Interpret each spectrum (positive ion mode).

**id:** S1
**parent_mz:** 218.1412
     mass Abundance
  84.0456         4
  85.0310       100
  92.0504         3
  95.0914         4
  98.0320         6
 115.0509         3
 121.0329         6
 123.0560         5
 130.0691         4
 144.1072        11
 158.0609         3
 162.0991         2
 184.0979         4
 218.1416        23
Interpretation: Composition C10H20NO4+; not identified further. A better scan would help confirm this. Some main peaks are unassigned, so the spectrum may be mixed. tR 34 s.

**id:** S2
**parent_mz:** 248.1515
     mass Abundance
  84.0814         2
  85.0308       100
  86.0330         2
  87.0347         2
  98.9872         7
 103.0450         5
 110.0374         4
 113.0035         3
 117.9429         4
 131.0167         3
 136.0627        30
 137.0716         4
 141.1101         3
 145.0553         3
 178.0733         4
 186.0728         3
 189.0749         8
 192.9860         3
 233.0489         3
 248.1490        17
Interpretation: Composition C11H22NO5+; not identified further. A better scan would help confirm this. Some main peaks are unassigned, so the spectrum may be mixed. tR 37 s.

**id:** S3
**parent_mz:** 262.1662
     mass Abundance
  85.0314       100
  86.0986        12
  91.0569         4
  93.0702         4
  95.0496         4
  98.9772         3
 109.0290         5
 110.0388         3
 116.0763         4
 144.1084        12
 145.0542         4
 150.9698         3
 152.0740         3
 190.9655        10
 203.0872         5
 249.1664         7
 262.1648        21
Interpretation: Best ion formula, uncertain: C12H24NO5+. A better scan would help confirm this. Some main peaks are unassigned, so the spectrum may be mixed. tR 37 s.

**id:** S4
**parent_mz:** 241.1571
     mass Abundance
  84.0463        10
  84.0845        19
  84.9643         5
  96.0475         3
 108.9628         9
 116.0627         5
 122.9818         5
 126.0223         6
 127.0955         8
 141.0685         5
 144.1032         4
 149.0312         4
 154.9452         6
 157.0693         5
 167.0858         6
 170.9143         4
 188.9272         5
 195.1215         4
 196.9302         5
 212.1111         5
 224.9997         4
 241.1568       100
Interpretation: Best ion formula, uncertain: C12H21N2O3+. A better scan would help confirm this. tR 38 s.

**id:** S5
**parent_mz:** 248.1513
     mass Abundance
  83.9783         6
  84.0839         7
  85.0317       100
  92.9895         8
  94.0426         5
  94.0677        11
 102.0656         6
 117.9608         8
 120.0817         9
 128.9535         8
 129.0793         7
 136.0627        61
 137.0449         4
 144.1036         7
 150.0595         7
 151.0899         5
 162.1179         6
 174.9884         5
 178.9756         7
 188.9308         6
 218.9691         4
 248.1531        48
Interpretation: Composition C11H22NO5+; not identified further. A better scan would help confirm this. Some main peaks are unassigned, so the spectrum may be mixed. tR 38 s.

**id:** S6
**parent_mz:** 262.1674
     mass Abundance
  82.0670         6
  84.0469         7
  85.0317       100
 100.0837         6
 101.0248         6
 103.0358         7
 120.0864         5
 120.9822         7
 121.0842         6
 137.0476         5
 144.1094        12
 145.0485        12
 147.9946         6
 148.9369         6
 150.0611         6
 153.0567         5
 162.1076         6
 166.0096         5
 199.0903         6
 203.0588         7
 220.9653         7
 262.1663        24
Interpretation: Best ion formula, uncertain: C12H24NO5+. A better scan would help confirm this. Some main peaks are unassigned, so the spectrum may be mixed. tR 38 s.

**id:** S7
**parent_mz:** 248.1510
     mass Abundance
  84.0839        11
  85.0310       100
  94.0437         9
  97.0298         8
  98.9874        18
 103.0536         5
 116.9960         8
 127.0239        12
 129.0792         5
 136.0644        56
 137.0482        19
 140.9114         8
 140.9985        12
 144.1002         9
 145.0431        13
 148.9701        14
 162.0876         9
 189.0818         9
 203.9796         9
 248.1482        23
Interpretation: Best ion formula, uncertain: C11H22NO5+. A better scan would help confirm this. Some main peaks are unassigned, so the spectrum may be mixed. tR 39 s.

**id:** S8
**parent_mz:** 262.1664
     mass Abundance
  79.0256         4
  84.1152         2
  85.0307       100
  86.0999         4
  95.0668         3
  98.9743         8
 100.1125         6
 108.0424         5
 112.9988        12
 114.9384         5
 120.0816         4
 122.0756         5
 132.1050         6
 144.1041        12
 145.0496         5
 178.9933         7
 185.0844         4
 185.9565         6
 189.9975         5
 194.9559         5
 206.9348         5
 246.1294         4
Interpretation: Best ion formula, uncertain: C12H24NO5+. A better scan would help confirm this. Some main peaks are unassigned, so the spectrum may be mixed. tR 40 s.

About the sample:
Source: Mus musculus
Acquired on: maXis
Health: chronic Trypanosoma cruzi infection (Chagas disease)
Material: heart tissue
Dataset: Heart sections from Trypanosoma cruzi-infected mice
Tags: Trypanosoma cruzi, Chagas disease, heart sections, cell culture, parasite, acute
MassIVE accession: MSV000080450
